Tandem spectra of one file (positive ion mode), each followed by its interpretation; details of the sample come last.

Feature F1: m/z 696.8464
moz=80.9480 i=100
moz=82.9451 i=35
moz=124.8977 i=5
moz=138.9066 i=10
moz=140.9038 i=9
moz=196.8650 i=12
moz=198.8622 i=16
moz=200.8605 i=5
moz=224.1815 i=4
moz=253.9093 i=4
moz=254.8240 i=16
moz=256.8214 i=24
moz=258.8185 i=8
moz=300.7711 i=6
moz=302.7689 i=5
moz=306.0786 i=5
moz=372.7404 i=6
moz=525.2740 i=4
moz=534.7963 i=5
Reads as inorganic or metal-containing ion. (p = 0.65). tR 0.6 min.

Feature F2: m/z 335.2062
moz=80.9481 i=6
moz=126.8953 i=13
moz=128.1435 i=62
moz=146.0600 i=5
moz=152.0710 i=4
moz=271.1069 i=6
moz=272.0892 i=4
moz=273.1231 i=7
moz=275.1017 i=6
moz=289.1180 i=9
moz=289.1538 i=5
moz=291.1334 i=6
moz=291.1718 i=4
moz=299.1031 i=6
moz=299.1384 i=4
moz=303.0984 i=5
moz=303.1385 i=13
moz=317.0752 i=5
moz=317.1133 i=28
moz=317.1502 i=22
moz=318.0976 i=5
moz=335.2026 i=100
By mass alone: 152.0710 C8H10NO2+, 128.1435 C8H18N+. tR 0.7 min.

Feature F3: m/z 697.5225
moz=96.0808 i=9 ion=C6H10N+
moz=113.1074 i=4 ion=C6H13N2+
moz=114.0914 i=26 ion=C6H12NO+ from *C(=O)CCCCCN
moz=209.1651 i=15 ion=C12H21N2O+
moz=210.1492 i=2 ion=C12H20NO2+
moz=226.1918 i=4 ion=C12H24N3O+
moz=227.1757 i=9 ion=C12H23N2O2+ from *C(=O)CCCCCNC(=O)CCCCCN
moz=228.1596 i=16 ion=C12H22NO3+ from *CCCCCC(=O)NCCCCCC(=O)O
moz=245.1865 i=5 ion=C12H25N2O3+ from *NCCCCCC(=O)NCCCCCC(=O)O
moz=322.2494 i=12 ion=C18H32N3O2+
moz=339.2767 i=1
moz=340.2601 i=7 ion=C18H34N3O3+ from *C(=O)CCCCCNC(=O)CCCCCNC(=O)CCCCCN
moz=341.2437 i=7 ion=C18H33N2O4+ from *CCCCCC(=O)NCCCCCC(=O)NCCCCCC(=O)O
moz=358.2705 i=5 ion=C18H36N3O4+ from *NCCCCCC(=O)NCCCCCC(=O)NCCCCCC(=O)O
moz=435.3356 i=3 ion=C26H45NO4+•
moz=453.3441 i=6 ion=C24H45N4O4+ from *C(=O)CCCCCNC(=O)CCCCCNC(=O)CCCCCNC(=O)CCCCCN
moz=454.3292 i=2
moz=471.3535 i=6 ion=C24H47N4O5+ from *NCCCCCC(=O)NCCCCCC(=O)NCCCCCC(=O)NCCCCCC(=O)O
moz=566.4265 i=5 ion=C30H56N5O5+
moz=584.4385 i=9 ion=C30H58N5O6+
moz=679.5089 i=6
moz=697.5228 i=100 ion=precursor
Likely NCCCCCC(=O)NCCCCCC(=O)NCCCCCC(=O)NCCCCCC(=O)NCCCCCC(=O)NCCCCCC(=O)O (C36H68N6O7, [M+H]+). (p = 0.79). tR 4.5 min.
Ranked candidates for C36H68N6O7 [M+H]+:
- NCCCCCC(=O)NCCCCCC(=O)NCCCCCC(=O)NCCCCCC(=O)NCCCCCC(=O)NCCCCCC(=O)O, p=79%
- something else, p=21%

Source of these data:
Source given for the study: environmental samples
Mass spectrometer: Q Exactive
Study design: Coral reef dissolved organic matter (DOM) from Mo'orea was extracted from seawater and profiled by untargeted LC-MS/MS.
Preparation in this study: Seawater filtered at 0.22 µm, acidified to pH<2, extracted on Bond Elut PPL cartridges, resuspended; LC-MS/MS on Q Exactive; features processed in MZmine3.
Method: Q Exactive LC-MS/MS, PPL extract
Setting: coral reef, Mo'orea
Material: seawater DOM (PPL extract)
Study: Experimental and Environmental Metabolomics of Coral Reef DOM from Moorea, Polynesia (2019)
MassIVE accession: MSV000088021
